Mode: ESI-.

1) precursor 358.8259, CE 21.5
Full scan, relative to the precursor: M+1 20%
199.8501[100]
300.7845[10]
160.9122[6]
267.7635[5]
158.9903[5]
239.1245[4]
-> Reads as inorganic or metal-containing ion. Observed at 1.5 min.

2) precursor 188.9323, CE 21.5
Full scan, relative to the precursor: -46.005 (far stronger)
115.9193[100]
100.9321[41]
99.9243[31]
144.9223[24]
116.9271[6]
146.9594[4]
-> Reads as inorganic or metal-containing ion. Observed at 1.5 min.

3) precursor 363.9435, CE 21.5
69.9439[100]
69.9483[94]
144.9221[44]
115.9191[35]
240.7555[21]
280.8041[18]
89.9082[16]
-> Reads as inorganic or metal-containing ion. Observed at 3.5 min.

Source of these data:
Source: Solanum lycopersicum
Mass spectrometer: Thermo Q Exactive Plus Orbitrap
Extract: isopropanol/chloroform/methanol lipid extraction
Strain: Moneymaker
Material: roots
Treatment: control (no waterlogging)
Method: C30 reversed phase, negative mode
Project: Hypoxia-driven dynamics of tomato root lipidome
